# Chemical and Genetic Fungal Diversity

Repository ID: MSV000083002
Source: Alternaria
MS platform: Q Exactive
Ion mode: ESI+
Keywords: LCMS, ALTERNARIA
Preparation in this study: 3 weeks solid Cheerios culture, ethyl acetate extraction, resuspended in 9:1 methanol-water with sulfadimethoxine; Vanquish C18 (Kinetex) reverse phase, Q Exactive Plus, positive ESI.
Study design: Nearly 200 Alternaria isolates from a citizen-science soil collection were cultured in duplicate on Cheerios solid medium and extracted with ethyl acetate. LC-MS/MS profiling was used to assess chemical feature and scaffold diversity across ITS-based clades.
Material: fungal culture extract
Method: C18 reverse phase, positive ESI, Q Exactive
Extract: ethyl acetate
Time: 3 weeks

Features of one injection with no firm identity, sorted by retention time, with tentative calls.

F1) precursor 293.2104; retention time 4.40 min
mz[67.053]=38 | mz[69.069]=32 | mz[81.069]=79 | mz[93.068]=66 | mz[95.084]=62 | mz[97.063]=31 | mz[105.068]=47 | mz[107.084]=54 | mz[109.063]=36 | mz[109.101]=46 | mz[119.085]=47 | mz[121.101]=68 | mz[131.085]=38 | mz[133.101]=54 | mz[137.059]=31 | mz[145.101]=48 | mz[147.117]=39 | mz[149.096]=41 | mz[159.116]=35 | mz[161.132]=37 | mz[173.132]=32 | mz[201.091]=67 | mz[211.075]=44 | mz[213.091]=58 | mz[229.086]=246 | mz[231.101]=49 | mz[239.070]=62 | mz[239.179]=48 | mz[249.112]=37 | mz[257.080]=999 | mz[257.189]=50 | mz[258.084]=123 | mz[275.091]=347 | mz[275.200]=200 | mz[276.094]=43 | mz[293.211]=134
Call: The ion is C18H29O3+. A better scan would help confirm this. Some main peaks are unassigned, so the spectrum may be mixed.

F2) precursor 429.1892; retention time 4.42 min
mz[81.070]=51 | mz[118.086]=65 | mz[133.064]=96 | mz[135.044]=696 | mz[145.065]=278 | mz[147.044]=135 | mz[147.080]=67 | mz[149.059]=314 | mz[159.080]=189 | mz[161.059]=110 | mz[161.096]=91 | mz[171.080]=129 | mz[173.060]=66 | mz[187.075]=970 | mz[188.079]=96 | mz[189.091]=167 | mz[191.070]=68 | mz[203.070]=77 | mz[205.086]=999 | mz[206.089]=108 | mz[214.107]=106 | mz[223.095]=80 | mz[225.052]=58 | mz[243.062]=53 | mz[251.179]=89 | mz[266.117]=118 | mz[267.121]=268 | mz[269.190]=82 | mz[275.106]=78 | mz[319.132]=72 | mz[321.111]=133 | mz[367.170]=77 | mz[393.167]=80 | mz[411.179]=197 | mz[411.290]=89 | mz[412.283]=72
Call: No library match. Formula: undetermined. Precursor loses H2O to 411.179. Small ions: 118.086 C5H12NO2+, 81.070 C6H9+.

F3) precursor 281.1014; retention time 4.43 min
mz[83.049]=388 C5H7O+ loss of C9H10O5 | mz[97.065]=20 | mz[111.044]=25 | mz[125.059]=129 C7H9O2+ loss of C7H8O4 | mz[135.044]=26 | mz[139.039]=999 C7H7O3+ loss of C7H10O3 | mz[140.042]=41 | mz[157.049]=209 C7H9O4+ loss of C7H8O2 | mz[183.065]=24 | mz[187.075]=22 | mz[226.951]=27
Call: Likely formula C14H16O6 ([M+H]+, ion C14H17O6+).

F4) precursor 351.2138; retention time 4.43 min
mz[67.054]=15 C5H7+ | mz[69.070]=12 C5H9+ | mz[81.070]=18 C6H9+ | mz[93.070]=17 C7H9+ | mz[95.049]=10 C6H7O+ | mz[95.085]=22 C7H11+ | mz[107.085]=16 C8H11+ | mz[109.101]=16 C8H13+ | mz[119.085]=13 C9H11+ | mz[121.101]=15 C9H13+ | mz[133.101]=11 C10H13+ | mz[135.044]=15 C8H7O2+ | mz[139.039]=12 C7H7O3+ | mz[147.044]=28 C9H7O2+ | mz[149.060]=22 C9H9O2+ | mz[159.044]=13 | mz[159.080]=12 C11H11O+ loss of C7H21NaO4 | mz[161.059]=35 C10H9O2+ loss of C8H23NaO3 | mz[165.089]=10 C8H14NaO2+ loss of C10H18O3 | mz[175.039]=10 | mz[187.075]=32 | mz[203.070]=15 | mz[204.077]=10 | mz[205.085]=20 | mz[263.070]=21 | mz[264.102]=10 | mz[265.086]=68 | mz[277.215]=18 C18H29O2+ loss of H3NaO3 | mz[291.064]=10 | mz[291.100]=19 | mz[315.099]=19 | mz[333.075]=18 | mz[333.112]=28 | mz[333.204]=104 C18H30NaO4+ loss of H2O | mz[334.207]=17 | mz[351.214]=999 C18H32NaO5+ (precursor)
Call: Likely formula C18H32O5 ([M+Na]+, ion C18H32NaO5+). A better scan would help confirm this.

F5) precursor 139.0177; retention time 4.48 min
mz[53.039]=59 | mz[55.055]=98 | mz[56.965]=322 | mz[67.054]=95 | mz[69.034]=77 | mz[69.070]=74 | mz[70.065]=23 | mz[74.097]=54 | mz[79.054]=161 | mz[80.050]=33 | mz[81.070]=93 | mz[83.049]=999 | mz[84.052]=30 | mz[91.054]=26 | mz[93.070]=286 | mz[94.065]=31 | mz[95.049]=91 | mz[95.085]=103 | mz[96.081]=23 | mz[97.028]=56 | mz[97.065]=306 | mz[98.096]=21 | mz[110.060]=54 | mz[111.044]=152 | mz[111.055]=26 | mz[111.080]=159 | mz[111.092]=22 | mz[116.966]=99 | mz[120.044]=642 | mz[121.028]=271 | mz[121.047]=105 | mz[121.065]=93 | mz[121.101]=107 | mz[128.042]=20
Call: Reads as calcium adduct ion (CaC4H7N2O+). A better scan would help confirm this.

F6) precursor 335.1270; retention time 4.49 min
mz[60.045]=212 | mz[81.070]=36 | mz[86.096]=86 | mz[95.085]=36 | mz[121.028]=43 C7H5O2+ | mz[128.107]=80 | mz[134.096]=421 | mz[135.044]=37 | mz[149.059]=426 C9H9O2+ loss of C12H10O2 | mz[159.080]=115 C11H11O+ loss of C10H8O3 | mz[161.059]=520 C10H9O2+ loss of C11H10O2 | mz[176.070]=45 | mz[180.101]=516 | mz[187.075]=999 C12H11O2+ loss of C9H8O2 | mz[188.071]=79 | mz[232.133]=199 | mz[238.971]=81 | mz[257.080]=93 C15H13O4+ loss of C6H6 | mz[270.042]=177 | mz[271.044]=49 | mz[275.107]=125 C19H15O2+ loss of C2H4O2 | mz[288.052]=179 | mz[289.056]=73 | mz[289.122]=48 C20H17O2+ loss of CH2O2 | mz[293.057]=247 | mz[294.060]=107 | mz[298.274]=39 | mz[299.106]=51 C21H15O2+ loss of 2 H2O | mz[302.093]=188 C20H14O3+• | mz[311.069]=78 | mz[316.103]=64 | mz[316.284]=46 | mz[317.080]=39 | mz[317.116]=353 C21H17O3+ loss of H2O | mz[318.117]=60 | mz[335.127]=115 C21H19O4+ (precursor)
Call: Ion formula probably C21H19O4+.

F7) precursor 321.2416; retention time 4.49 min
mz[81.033]=52 C5H5O+ | mz[93.070]=79 C7H9+ | mz[95.049]=233 C6H7O+ | mz[99.044]=52 C5H7O2+ | mz[107.085]=137 C8H11+ | mz[119.085]=117 C9H11+ | mz[121.101]=357 C9H13+ | mz[123.044]=486 C7H7O2+ loss of C13H26O | mz[133.101]=83 C10H13+ loss of C10H20O3 | mz[135.117]=90 C10H15+ loss of C10H18O3 | mz[141.054]=281 C7H9O3+ loss of C13H24 | mz[145.101]=276 C11H13+ loss of C9H20O3 | mz[159.080]=54 C11H11O+ loss of C9H22O2 | mz[161.096]=260 C11H13O+ loss of C9H20O2 | mz[163.111]=999 C11H15O+ loss of C9H18O2 | mz[164.115]=77 | mz[175.111]=211 C12H15O+ loss of C8H18O2 | mz[179.106]=118 C11H15O2+ loss of C9H18O | mz[181.122]=604 C11H17O2+ loss of C9H16O | mz[193.122]=83 C12H17O2+ loss of C8H16O | mz[197.132]=61 | mz[221.133]=93 | mz[223.111]=51 | mz[225.127]=169 | mz[239.142]=229 | mz[243.137]=165 | mz[249.127]=151 | mz[257.153]=311 | mz[267.137]=527 | mz[268.141]=72 | mz[275.164]=63 | mz[285.148]=734 | mz[286.151]=86 | mz[303.158]=815 | mz[303.230]=68 | mz[304.162]=113
Call: Likely formula C20H32O3 ([M+H]+, ion C20H33O3+).

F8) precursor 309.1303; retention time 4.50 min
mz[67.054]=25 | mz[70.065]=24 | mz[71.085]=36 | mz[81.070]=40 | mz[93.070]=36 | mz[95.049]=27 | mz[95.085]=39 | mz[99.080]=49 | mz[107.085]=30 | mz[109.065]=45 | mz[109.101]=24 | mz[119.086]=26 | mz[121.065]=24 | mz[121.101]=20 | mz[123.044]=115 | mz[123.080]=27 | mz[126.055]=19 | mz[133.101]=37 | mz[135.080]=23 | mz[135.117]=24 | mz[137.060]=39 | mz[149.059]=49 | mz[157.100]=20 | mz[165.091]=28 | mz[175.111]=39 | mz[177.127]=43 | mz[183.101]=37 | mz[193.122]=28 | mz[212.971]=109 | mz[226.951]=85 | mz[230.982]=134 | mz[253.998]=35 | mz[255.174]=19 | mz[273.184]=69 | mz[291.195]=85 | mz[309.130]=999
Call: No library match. Formula: undetermined. Small ions: 165.091 C10H13O2+, 157.100 C12H13+, 137.060 C8H9O2+, 135.117 C10H15+, 135.080 C9H11O+, 133.101 C10H13+, 126.055 C6H8NO2+, 123.080 C8H11O+, 123.044 C7H7O2+, 121.101 C9H13+, 121.065 C8H9O+, 119.086 C9H11+, 109.101 C8H13+, 109.065 C7H9O+, 107.085 C8H11+, 99.080 C6H11O+, 95.085 C7H11+, 95.049 C6H7O+, 93.070 C7H9+, 81.070 C6H9+, 71.085 C5H11+, 70.065 C4H8N+, 67.054 C5H7+. Commonly read as 70.065 (proline immonium), though other structures fit.

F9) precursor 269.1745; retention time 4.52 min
mz[67.054]=68 C5H7+ | mz[69.070]=28 | mz[79.054]=31 | mz[81.070]=102 C6H9+ loss of C9H16O4 | mz[83.049]=29 | mz[83.085]=23 | mz[93.070]=75 C7H9+ loss of C8H16O4 | mz[95.085]=38 | mz[97.065]=28 | mz[107.085]=45 C8H11+ loss of C7H14O4 | mz[111.080]=36 | mz[121.101]=67 C9H13+ loss of C6H12O4 | mz[131.085]=20 | mz[135.117]=22 | mz[136.062]=22 | mz[137.059]=21 | mz[139.039]=137 C7H7O3+ loss of C8H18O | mz[139.075]=175 C8H11O2+ loss of C7H14O2 | mz[145.101]=23 | mz[149.096]=37 | mz[149.132]=63 C11H17+ loss of C4H8O4 | mz[159.117]=33 | mz[163.072]=117 | mz[167.070]=207 C9H11O3+ loss of C6H14O | mz[168.078]=50 | mz[177.088]=125 | mz[181.122]=23 | mz[191.106]=24 | mz[207.100]=36 | mz[209.117]=999 C12H17O3+ loss of C3H8O | mz[210.120]=74 | mz[223.086]=35 | mz[225.112]=22 | mz[227.127]=95 C12H19O4+ loss of C3H6 | mz[251.082]=38 | mz[269.174]=63 C15H25O4+ (precursor)
Call: Ion formula probably C15H25O4+.

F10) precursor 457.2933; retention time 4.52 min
mz[69.070]=184 C5H9+ | mz[81.070]=334 C6H9+ | mz[83.085]=183 C6H11+ | mz[93.070]=129 C7H9+ | mz[95.085]=288 C7H11+ | mz[97.065]=114 C6H9O+ | mz[99.080]=123 C6H11O+ | mz[107.085]=176 C8H11+ | mz[109.101]=197 C8H13+ | mz[111.080]=132 C7H11O+ | mz[121.065]=128 C8H9O+ | mz[121.101]=199 C9H13+ | mz[123.116]=266 C9H15+ | mz[137.132]=166 C10H17+ | mz[149.059]=133 C9H9O2+ | mz[159.080]=110 C11H11O+ | mz[173.096]=124 C12H13O+ | mz[187.075]=396 C12H11O2+ | mz[189.091]=115 C12H13O2+ | mz[203.106]=152 C13H15O2+ | mz[205.085]=164 C12H13O3+ | mz[215.081]=439 | mz[229.098]=164 | mz[255.151]=113 | mz[265.106]=224 C14H17O5+ loss of C14H24 | mz[279.137]=123 | mz[281.153]=127 C19H21O2+ loss of C9H20O3 | mz[283.143]=999 | mz[311.138]=135 | mz[314.117]=199 | mz[315.123]=154 | mz[411.169]=478 | mz[421.279]=144 | mz[435.074]=219 | mz[439.293]=201 | mz[457.289]=333 C28H41O5+ (precursor)
Call: Likely formula C28H40O5 ([M+H]+, ion C28H41O5+). Likely class: Steroids and steroid derivatives. A better scan would help confirm this.
Structure candidates for C28H40O5 [M+H]+, most likely first: CC(C=CC(C)C(C)(O)CO)C1CC(O)C2=C3C=CC4=CC(=O)CCC4(C)C3CC(O)C21C (0.20) | not listed (0.80)

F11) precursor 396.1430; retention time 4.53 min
mz[291.101]=52 C19H15O3+ loss of C3H7NO3 | mz[319.095]=999 C20H15O4+ loss of C2H7NO2 | mz[320.099]=120 | mz[361.106]=29 | mz[379.116]=140 C22H19O6+ loss of NH3 | mz[380.120]=20
Call: Likely formula C22H18O6 ([M+NH4]+, ion C22H22NO6+).

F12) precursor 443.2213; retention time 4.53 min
mz[59.049]=8 C3H7O+ | mz[81.070]=7 C6H9+ | mz[85.065]=6 | mz[95.085]=6 | mz[99.044]=6 | mz[135.044]=20 C8H7O2+ | mz[136.047]=6 | mz[145.065]=6 | mz[147.044]=6 | mz[149.059]=20 C9H9O2+ | mz[163.074]=5 | mz[177.088]=90 | mz[187.075]=14 C12H11O2+ | mz[205.086]=38 C12H13O3+ | mz[207.098]=71 | mz[221.080]=9 | mz[265.159]=9 | mz[283.150]=7 | mz[294.116]=13 C10H17N5NaO4+ loss of C6H15NO3 | mz[337.160]=14 C12H22N6NaO4+ loss of C4H10O3 | mz[349.159]=13 | mz[351.175]=26 C13H24N6NaO4+ loss of C3H8O3 | mz[381.185]=170 C14H26N6NaO5+ loss of C2H6O2 | mz[382.189]=17 | mz[383.201]=54 C14H28N6NaO5+ loss of C2H4O2 | mz[384.203]=6 | mz[401.100]=5 | mz[402.102]=7 | mz[407.253]=9 | mz[411.194]=5 | mz[413.211]=113 C15H30N6NaO6+ loss of CH2O | mz[414.215]=12 | mz[425.264]=24 | mz[426.269]=5 | mz[443.221]=999 C16H32N6NaO7+ (precursor)
Call: Tentatively COCOCN(COC)c1nc(N(COC)COC)nc(N(COC)COC)n1 or a related isomer (C16H32N6O7, [M+Na]+).
Structure candidates for C16H32N6O7 [M+Na]+, most likely first: COCOCN(COC)c1nc(N(COC)COC)nc(N(COC)COC)n1 (0.20) | COCN(COC)c1nc(N(COC)COC)nc(N(COC)COCCO)n1 (in silico) (0.04) | not listed (0.76)

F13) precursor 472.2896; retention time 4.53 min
mz[67.054]=33 | mz[69.070]=35 | mz[81.070]=158 C6H9+ | mz[83.085]=30 | mz[84.081]=106 C5H10N+ | mz[93.069]=28 | mz[95.085]=67 C7H11+ | mz[97.064]=43 C6H9O+ | mz[99.044]=43 C5H7O2+ | mz[101.023]=163 C4H5O3+ | mz[102.091]=117 C5H12NO+ | mz[107.085]=27 | mz[109.101]=31 | mz[111.080]=31 | mz[115.039]=81 C5H7O3+ | mz[121.101]=32 | mz[123.117]=458 C9H15+ | mz[124.120]=27 | mz[145.049]=49 C6H9O4+ | mz[159.065]=202 C7H11O4+ | mz[176.091]=44 C7H14NO4+ | mz[187.075]=54 C12H11O2+ | mz[201.111]=97 C10H17O4+ | mz[205.086]=46 C12H13O3+ | mz[216.123]=999 C10H18NO4+ | mz[217.126]=56 | mz[218.138]=29 | mz[242.138]=40 C12H20NO4+ | mz[258.169]=817 C13H24NO4+ | mz[259.173]=52 | mz[284.185]=34 | mz[431.148]=25 | mz[437.271]=27 | mz[453.264]=24 | mz[455.287]=31 | mz[472.289]=718 C24H42NO8+ (precursor)
Call: Ion formula probably C24H42NO8+. A better scan would help confirm this.

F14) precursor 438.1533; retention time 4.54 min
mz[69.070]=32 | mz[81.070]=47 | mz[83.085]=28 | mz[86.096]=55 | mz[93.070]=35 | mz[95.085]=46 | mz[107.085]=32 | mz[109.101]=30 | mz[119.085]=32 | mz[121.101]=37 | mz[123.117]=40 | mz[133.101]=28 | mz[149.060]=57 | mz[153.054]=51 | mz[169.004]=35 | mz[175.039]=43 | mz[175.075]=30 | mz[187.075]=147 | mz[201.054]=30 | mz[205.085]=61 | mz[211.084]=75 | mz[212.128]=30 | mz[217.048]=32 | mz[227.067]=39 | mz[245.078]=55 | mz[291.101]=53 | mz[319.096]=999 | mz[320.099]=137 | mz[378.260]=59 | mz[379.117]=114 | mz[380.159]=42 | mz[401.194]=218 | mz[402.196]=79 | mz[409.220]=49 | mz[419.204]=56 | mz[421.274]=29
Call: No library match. Candidate ion formulas, none certain: C16H28N3O9S+ (72% of fragment height). Small ions: 153.054 C8H9O3+, 86.096 C5H12N+.

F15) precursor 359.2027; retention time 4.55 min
mz[58.065]=119 C3H8N+ | mz[121.028]=22 | mz[132.081]=38 | mz[177.088]=999 C7H9N6+ loss of C7H18O5 | mz[178.092]=41 | mz[188.070]=22 | mz[207.099]=471 | mz[208.102]=26 | mz[211.132]=20 | mz[212.136]=25 | mz[246.087]=68 | mz[253.140]=32 | mz[272.080]=32 | mz[283.151]=57 C11H19N6O3+ loss of C3H8O2 | mz[344.031]=27
Call: The ion is C14H27N6O5+. Likely class: Organonitrogen compounds.
Structure candidates for C14H28N6O6 [M+H-H2O]+, most likely first: COCN(CO)c1nc(N(COC)COC)nc(N(COC)COC)n1 (0.30) | not listed (0.70)

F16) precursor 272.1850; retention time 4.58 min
mz[62.060]=344 C2H8NO+ | mz[67.054]=54 C5H7+ | mz[69.070]=91 C5H9+ | mz[72.044]=54 C3H6NO+ | mz[81.070]=87 C6H9+ loss of C8H17NO4 | mz[83.085]=65 C6H11+ loss of C8H15NO4 | mz[91.054]=44 C7H7+ loss of C7H19NO4 | mz[93.070]=55 C7H9+ loss of C7H17NO4 | mz[95.085]=67 C7H11+ loss of C7H15NO4 | mz[105.070]=50 C8H9+ loss of C6H17NO4 | mz[107.085]=59 C8H11+ loss of C6H15NO4 | mz[109.065]=66 C7H9O+ loss of C7H17NO3 | mz[121.028]=77 C7H5O2+ loss of C7H21NO2 | mz[122.032]=55 | mz[133.101]=159 C10H13+ loss of C4H13NO4 | mz[137.059]=59 C8H9O2+ loss of C6H17NO2 | mz[139.075]=57 C8H11O2+ loss of C6H15NO2 | mz[147.117]=140 C11H15+ loss of C3H11NO4 | mz[150.091]=46 | mz[151.112]=93 C10H15O+ loss of C4H11NO3 | mz[157.097]=137 | mz[159.116]=46 C12H15+ loss of C2H11NO4 | mz[165.088]=44 | mz[165.127]=81 C11H17O+ loss of C3H9NO3 | mz[175.111]=74 C12H15O+ loss of C2H11NO3 | mz[193.122]=342 C12H17O2+ loss of C2H9NO2 | mz[198.112]=54 C10H16NO3+ loss of C4H10O | mz[208.169]=99 C13H22NO+ loss of CH2O2 + H2O | mz[225.159]=116 | mz[236.164]=999 C14H22NO2+ loss of 2 H2O | mz[237.167]=99 | mz[254.175]=746 C14H24NO3+ loss of H2O | mz[255.065]=44 | mz[255.177]=95 | mz[258.051]=45 | mz[272.186]=124 C14H26NO4+ (precursor)
Call: Tentatively the lipid NAE 12:2;O2 (C14H25NO4, [M+H]+).
